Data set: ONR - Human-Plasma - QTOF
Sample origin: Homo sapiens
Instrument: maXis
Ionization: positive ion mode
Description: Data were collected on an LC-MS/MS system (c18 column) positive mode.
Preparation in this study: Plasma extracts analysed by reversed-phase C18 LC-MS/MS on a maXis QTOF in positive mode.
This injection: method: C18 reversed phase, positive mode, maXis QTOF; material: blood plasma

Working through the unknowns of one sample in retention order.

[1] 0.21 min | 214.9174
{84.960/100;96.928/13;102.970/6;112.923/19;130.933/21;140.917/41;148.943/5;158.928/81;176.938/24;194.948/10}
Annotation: Reads as inorganic or metal-containing ion.

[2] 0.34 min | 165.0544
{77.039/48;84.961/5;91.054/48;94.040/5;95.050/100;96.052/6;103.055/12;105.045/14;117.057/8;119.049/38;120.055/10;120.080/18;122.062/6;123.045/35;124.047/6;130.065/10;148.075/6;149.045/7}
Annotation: Losses from the precursor: C2H2O to 123.045, CH2O2 to 119.049, C2H2O3 to 91.054. Formula candidates: C9H9O3+ (score 0.97, explains 54%). Under C9H9O3+: main product ions: 123.045 C7H7O2+, 119.049 C8H7O+, 103.055 C8H7+, 95.050 C6H7O+, 91.054 C7H7+, 77.039 C6H5+. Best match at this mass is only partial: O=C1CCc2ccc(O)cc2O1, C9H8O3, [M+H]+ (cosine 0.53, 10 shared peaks).

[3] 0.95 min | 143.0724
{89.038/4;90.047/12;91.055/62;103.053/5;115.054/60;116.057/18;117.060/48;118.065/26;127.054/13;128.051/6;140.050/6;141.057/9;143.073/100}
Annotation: Small ions: 127.054 C10H7+, 115.054 C9H7+, 91.055 C7H7+, 89.038 C7H5+. Commonly read as 91.055 (benzyl or tropylium), though other structures fit. No formula scored well. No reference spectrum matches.

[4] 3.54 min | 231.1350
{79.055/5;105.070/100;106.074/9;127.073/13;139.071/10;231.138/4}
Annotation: Ion C11H15N6+, likely [M+H]+ of C11H14N6; structure open. Likely class: Benzene and substituted derivatives.
Candidates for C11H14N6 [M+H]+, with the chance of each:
- 2-N-[(2-methylphenyl)methyl]-1,3,5-triazine-2,4,6-triamine, Cc1ccccc1CNc1nc(N)nc(N)n1, p=50%
- 2-N-[(4-methylphenyl)methyl]-1,3,5-triazine-2,4,6-triamine, Cc1ccc(CNc2nc(N)nc(N)n2)cc1, p=4%
- something else, p=46%

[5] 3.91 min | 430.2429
{99.044/5 C5H7O2+;102.090/6;115.038/9 C5H7O3+ (piece *C(=O)CCC(=O)OC);123.117/9 C9H15+;159.065/39 C7H11O4+ (piece *CCOC(=O)CCC(=O)OC);176.092/5 C7H14NO4+;216.123/100 C10H18NO4+;217.127/14;242.138/5 C12H20NO4+ (C9H16O4 lost);430.240/8 C21H36NO8+ precursor}
Annotation: Likely COC(=O)CCC(=O)OCCN1C(C)(C)CC(OC(=O)CCC(=O)OC)CC1(C)C (C21H35NO8, [M+H]+). Likely class: Carboxylic acids and derivatives.
Candidates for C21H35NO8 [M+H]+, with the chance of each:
- COC(=O)CCC(=O)OCCN1C(C)(C)CC(OC(=O)CCC(=O)OC)CC1(C)C, p=78%
- something else, p=22%

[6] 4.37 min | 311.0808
{92.050/20 C6H6N+ (piece *c1ccc(N)cc1);108.045/40 C6H6NO+;127.050/4 C5H7N2O2+ (C7H8N2O2S lost);154.061/11 C6H8N3O2+ (piece *Nc1cc(OC)nc(OC)n1);155.069/7;156.011/35 C6H6NO2S+ (piece *S(=O)(=O)c1ccc(N)cc1);156.077/100 C6H10N3O2+ (piece *Nc1cc(OC)nc(OC)n1);157.079/7;173.058/9;218.022/9 C6H8N3O4S+ (piece *S(=O)(=O)Nc1cc(OC)nc(OC)n1);230.079/4;245.103/12 C12H13N4O2+ (H2O2S lost);311.080/15 C12H15N4O4S+ precursor}
Annotation: Likely Sulfadimethoxine, COc1cc(NS(=O)(=O)c2ccc(N)cc2)nc(OC)n1 (C12H14N4O4S, [M+H]+). Likely class: Benzene and substituted derivatives.
Candidates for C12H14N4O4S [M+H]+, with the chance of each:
- Sulfadimethoxine, COc1cc(NS(=O)(=O)c2ccc(N)cc2)nc(OC)n1, p=79%
- sulphamoprine, COc1cc(OC)nc(NS(=O)(=O)c2ccc(N)cc2)n1, p=9%
- Sulfadoxine, COc1ncnc(NS(=O)(=O)c2ccc(N)cc2)c1OC, p=5%
- something else, p=7%

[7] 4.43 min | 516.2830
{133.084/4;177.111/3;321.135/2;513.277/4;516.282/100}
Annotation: Ion formula probably C22H46NO10S+. This scan alone may not settle the call.

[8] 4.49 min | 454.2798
{179.134/3;272.204/3;290.211/66 C18H28NO2+ (C6H12O5 lost);291.218/13 C15H31O5+ (C9H9NO2 lost);296.957/3;308.218/7;309.221/3;436.267/11;452.263/3;454.279/100 C24H40NO7+ precursor}
Annotation: Ion C24H40NO7+, likely [M+H]+ of C24H39NO7; structure open.

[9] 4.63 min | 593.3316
{343.164/100 C19H23N2O4+;344.172/63 C19H24N2O4+•;345.175/9;466.231/4 C26H32N3O5+ (C7H13NO lost);467.241/10 C28H35O6+ (C5H10N4 lost);468.250/13 C26H34N3O5+ (C7H11NO lost);469.251/9 C30H33N2O3+ (C3H12N2O3 lost);470.267/6;591.316/12;593.336/11 C33H45N4O6+ precursor}
Annotation: Ion C33H45N4O6+, likely [M+H]+ of C33H44N4O6; structure open. Likely class: Tetrapyrroles and derivatives.
Candidates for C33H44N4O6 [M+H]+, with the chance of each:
- CCC1=C(C)C(=O)NC1CC1=NC(=Cc2[nH]c(CC3NC(=O)C(CC)C3C)c(C)c2CCC(=O)O)C(CCC(=O)O)=C1C (in silico), p=12%
- CCC=C(C)C(Cc1[nH]c(C=C2N=C(CC3NC(=O)C(C)=C3CC)C(C)=C2CCC(=O)O)c(CCC(=O)O)c1C)NC=O, p=4%
- something else, p=84%

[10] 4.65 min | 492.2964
{315.107/4;328.224/6;346.237/9 C21H32NO3+ (C6H10O4 lost);364.249/5 C21H34NO4+ (C6H8O3 lost);474.289/5;492.297/100 C27H42NO7+ precursor}
Annotation: Ion formula probably C27H42NO7+.

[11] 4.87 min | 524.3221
{133.090/4;331.210/4 C17H31O6+ (C11H15NO2 lost);360.253/49 C22H34NO3+ (C6H12O5 lost);361.255/11;375.118/5;378.267/6;522.313/4;524.323/100 C28H46NO8+ precursor}
Annotation: Ion C28H46NO8+, likely [M+H]+ of C28H45NO8; structure open. This scan alone may not settle the call.

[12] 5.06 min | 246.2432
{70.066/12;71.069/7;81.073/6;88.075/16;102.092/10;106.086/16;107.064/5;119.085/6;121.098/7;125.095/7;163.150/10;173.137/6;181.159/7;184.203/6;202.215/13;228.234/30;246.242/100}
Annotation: Ion formula C14H32NO2+; adduct and structure open. This scan alone may not settle the call.

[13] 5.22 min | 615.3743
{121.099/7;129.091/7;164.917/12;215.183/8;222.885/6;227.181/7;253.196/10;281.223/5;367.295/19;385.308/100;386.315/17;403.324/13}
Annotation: Ion formula C32H55O11+; adduct and structure open. This scan alone may not settle the call.

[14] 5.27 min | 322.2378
{122.061/4 C7H8NO+;123.068/4;136.076/6 C8H10NO+ (C11H22O2 lost);179.130/8 C11H17NO+•;192.138/4 C12H18NO+ (C7H14O2 lost);262.215/9;290.212/56 C18H28NO2+ (CH4O lost);291.215/11;322.238/100 C19H32NO3+ precursor}
Annotation: [M+H]+ of C19H31NO3; a weak lead is methyl 12-(5-hydroxy-6-methyl-2-pyridinyl)dodecanoate, COC(=O)CCCCCCCCCCCc1ccc(O)c(C)n1 or something close to it.
Candidates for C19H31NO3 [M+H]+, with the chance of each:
- methyl 12-(5-hydroxy-6-methyl-2-pyridinyl)dodecanoate, COC(=O)CCCCCCCCCCCc1ccc(O)c(C)n1, p=27%
- something else, p=73%

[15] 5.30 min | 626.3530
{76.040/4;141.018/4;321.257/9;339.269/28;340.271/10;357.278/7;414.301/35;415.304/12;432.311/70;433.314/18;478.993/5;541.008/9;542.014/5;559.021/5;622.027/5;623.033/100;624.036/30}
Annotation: Ion C32H52NO11+, likely [M+H]+ of C32H51NO11; structure open.

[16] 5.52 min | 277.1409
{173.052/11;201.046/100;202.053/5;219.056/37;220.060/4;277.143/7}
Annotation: Ion formula C14H22NaO4+; adduct and structure open. Another ion of the same compound would help confirm this. Some main peaks are unassigned, so the spectrum may be mixed.

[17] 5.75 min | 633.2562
{190.087/9 C11H12NO2+;205.098/12 C11H13N2O2+;255.114/10 C15H15N2O2+;283.107/6 C16H15N2O3+;285.123/8 C16H17N2O3+;299.138/100 C17H19N2O3+;300.143/28;301.119/6 C16H17N2O4+;317.107/5 C23H13N2+;326.128/8 C21H16N3O+;327.135/9 C18H19N2O4+;369.139/8 C15H21N4O7+;411.152/6 C17H23N4O8+;427.144/8 C17H23N4O9+;428.153/9;429.166/8 C22H25N2O7+;515.226/6;633.256/51 C33H37N4O9+ precursor}
Annotation: Ion formula probably C33H37N4O9+.

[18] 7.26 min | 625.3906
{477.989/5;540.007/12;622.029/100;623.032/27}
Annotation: Ion formula probably C34H57O10+. This spectrum alone may not be enough to confirm it. Some main peaks are unassigned, so the spectrum may be mixed.

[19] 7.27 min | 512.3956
{95.086/5 C7H11+;102.094/10;121.099/5;123.116/15 C9H15+;255.231/33 C16H31O2+;272.261/5;312.290/100 C19H38NO2+;313.294/25;509.312/6;512.389/21 C29H54NO6+ precursor}
Annotation: Ion C29H54NO6+, likely [M+H]+ of C29H53NO6; structure open.
Candidates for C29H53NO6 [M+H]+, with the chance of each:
- CCCCCCCCCCCCCC(=O)OCCN1C(C)(C)CC(OC(=O)CCC(=O)O)CC1(C)C (in silico), p=17%
- something else, p=83%

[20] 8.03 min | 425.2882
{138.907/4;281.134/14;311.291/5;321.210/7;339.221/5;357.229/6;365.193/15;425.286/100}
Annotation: Ion formula probably C22H42NaO6+. This scan alone may not settle the call.

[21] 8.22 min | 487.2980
{263.047/46 C13H12O4P+;264.052/5;319.110/80 C17H20O4P+ (C12H24 lost);320.113/14;375.173/100 C21H28O4P+ (C8H16 lost);376.174/22;431.234/10 C25H36O4P+ (C4H8 lost)}
Annotation: [M+H]+ of C29H43O4P; best candidate, uncertain: CC(C)(C)c1cc2c(c(C(C)(C)C)c1)OP(=O)(O)Oc1c(cc(C(C)(C)C)cc1C(C)(C)C)C2. Likely class: Organic phosphoric acids and derivatives.
Candidates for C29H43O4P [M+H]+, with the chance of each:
- CC(C)(C)c1cc2c(c(C(C)(C)C)c1)OP(=O)(O)Oc1c(cc(C(C)(C)C)cc1C(C)(C)C)C2, p=53%
- CC(C)(C)c1ccc2c(C(C)(C)C)c1Cc1c(C(C)(C)C)ccc(c1C(C)(C)C)OP(=O)(O)O2, p=4%
- COP1(=O)Oc2c(cc(C(C)(C)C)cc2C(C)(C)C)-c2cc(C(C)(C)C)cc(C(C)(C)C)c2O1, p=4%
- CC(C)(C)c1cc2c(c(C(C)(C)C)c1)Cc1c(cc(C(C)(C)C)cc1C(C)(C)C)OP(=O)(O)O2, p=4%
- something else, p=35%

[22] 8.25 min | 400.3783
{311.295/100 C20H39O2+ (C4H11NO lost);312.297/20;400.379/9 C24H50NO3+ precursor}
Annotation: [M]+ of C24H50NO3; a weak lead is 2-hydroxyethyl-dimethyl-(2-octadecanoyloxyethyl)azanium, CCCCCCCCCCCCCCCCCC(=O)OCC[N+](C)(C)CCO or something close to it.
Candidates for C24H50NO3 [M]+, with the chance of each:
- 2-hydroxyethyl-dimethyl-(2-octadecanoyloxyethyl)azanium, CCCCCCCCCCCCCCCCCC(=O)OCC[N+](C)(C)CCO, p=58%
- something else, p=42%

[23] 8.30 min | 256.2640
{80.950/4;88.075/13 C4H10NO+ (C12H24 lost);102.091/8 C5H12NO+ (C11H22 lost);103.097/5;256.264/100 C16H34NO+ precursor}
Annotation: Ion C16H34NO+, likely [M+H]+ of C16H33NO; structure open.
Candidates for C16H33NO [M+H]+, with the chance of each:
- 4-Dodecylmorpholine, CCCCCCCCCCCCN1CCOCC1, p=35%
- Palmitamide, CCCCCCCCCCCCCCCC(N)=O, p=14%
- something else, p=51%

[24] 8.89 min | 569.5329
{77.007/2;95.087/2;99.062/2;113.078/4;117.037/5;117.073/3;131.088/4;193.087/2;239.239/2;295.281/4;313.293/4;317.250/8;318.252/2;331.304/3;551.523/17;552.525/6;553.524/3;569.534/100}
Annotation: Losses from the precursor: H2O to 551.523. Small ions: 95.087 C7H11+. No formula scored well. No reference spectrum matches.

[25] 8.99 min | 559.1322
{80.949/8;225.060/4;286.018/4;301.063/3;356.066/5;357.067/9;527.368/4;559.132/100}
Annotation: Reads as siloxane background ion. This scan alone may not settle the call.
